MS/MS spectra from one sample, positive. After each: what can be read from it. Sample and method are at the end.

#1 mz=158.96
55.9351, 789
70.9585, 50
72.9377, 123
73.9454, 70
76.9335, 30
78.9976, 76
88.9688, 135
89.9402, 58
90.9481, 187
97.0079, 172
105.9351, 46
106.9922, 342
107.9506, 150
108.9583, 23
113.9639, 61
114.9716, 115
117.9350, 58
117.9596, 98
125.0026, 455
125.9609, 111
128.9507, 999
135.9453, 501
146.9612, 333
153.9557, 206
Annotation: Reads as inorganic or metal-containing ion. RT 2.2 min.

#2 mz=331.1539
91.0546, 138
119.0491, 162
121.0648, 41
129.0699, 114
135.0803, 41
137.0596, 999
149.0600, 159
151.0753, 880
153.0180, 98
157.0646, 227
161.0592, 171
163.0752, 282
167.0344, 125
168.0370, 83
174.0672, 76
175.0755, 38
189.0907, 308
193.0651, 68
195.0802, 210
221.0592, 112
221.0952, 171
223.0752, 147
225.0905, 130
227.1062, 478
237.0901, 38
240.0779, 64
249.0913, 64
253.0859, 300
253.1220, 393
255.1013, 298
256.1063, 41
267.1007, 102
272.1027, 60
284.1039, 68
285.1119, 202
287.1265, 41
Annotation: Low-mass fragments fit 129.0699 C10H9+, 91.0546 C7H7+. RT 2.2 min.

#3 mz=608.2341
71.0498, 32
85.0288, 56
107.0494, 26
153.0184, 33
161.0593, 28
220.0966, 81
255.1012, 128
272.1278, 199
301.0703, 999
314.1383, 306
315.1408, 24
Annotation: Low-mass fragments fit 85.0288 C4H5O2+. RT 2.3 min.

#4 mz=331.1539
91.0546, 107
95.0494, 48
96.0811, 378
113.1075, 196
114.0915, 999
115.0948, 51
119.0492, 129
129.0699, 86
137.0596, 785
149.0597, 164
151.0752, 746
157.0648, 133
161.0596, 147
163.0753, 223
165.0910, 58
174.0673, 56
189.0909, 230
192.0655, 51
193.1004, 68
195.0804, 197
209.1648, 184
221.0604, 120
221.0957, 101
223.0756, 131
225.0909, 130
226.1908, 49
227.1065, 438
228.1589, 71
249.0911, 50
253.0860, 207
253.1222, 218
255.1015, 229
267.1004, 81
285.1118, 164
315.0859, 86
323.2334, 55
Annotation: Low-mass fragments fit 129.0699 C10H9+, 114.0915 C6H12NO+, 113.1075 C6H13N2+, 96.0811 C6H10N+, 91.0546 C7H7+. RT 2.3 min.

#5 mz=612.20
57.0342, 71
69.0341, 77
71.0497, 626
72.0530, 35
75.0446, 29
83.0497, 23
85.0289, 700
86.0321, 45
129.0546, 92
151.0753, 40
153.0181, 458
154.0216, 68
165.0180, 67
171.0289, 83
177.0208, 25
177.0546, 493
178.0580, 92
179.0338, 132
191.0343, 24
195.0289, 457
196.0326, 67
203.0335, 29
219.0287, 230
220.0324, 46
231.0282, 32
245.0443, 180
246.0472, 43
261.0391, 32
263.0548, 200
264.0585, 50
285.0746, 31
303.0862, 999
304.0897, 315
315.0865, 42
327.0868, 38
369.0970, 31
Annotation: Neohesperidin, COc1ccc(C2CC(=O)c3c(O)cc(OC4OC(CO)C(O)C(O)C4OC4OC(C)C(O)C(O)C4O)cc3O2)cc1O or a close isomer (C28H34O15, [M+H]+). Likely class: Flavonoids. What was isolated is the M+1 isotope of that ion. RT 2.3 min.

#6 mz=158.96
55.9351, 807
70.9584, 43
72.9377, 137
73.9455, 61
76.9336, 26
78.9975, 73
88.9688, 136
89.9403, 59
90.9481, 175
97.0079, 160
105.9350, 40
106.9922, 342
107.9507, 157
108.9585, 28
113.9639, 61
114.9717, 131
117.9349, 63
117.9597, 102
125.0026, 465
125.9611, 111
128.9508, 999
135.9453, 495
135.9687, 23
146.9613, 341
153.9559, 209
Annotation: Reads as inorganic or metal-containing ion. RT 2.3 min.

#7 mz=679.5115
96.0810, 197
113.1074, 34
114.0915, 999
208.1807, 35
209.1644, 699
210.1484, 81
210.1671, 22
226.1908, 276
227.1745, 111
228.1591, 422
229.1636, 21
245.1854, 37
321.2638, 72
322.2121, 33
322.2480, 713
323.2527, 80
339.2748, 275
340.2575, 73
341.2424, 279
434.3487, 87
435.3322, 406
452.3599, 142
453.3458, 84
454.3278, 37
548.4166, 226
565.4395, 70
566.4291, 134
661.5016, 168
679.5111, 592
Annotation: Low-mass fragments fit 114.0915 C6H12NO+, 96.0810 C6H10N+. RT 2.4 min.

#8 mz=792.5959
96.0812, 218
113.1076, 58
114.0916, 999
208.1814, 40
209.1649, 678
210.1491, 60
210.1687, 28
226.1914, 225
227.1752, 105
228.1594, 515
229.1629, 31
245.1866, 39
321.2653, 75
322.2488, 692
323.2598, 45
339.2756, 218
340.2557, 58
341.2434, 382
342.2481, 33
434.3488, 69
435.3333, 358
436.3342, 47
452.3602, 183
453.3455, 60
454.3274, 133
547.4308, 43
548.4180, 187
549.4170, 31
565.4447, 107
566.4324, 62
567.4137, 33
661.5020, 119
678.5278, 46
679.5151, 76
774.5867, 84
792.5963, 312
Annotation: Low-mass fragments fit 114.0916 C6H12NO+, 113.1076 C6H13N2+, 96.0812 C6H10N+. RT 2.4 min.

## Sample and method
Sample origin: Euphorbiaceae
MS platform: Q-Exactive Plus
Preparation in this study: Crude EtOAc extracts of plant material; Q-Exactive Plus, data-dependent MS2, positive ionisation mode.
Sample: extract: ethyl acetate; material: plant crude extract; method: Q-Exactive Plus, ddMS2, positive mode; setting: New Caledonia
Dataset: New Caledonian Euphorbiaceae part1
Keywords: euphorbiaceae, new-caledonia
MassIVE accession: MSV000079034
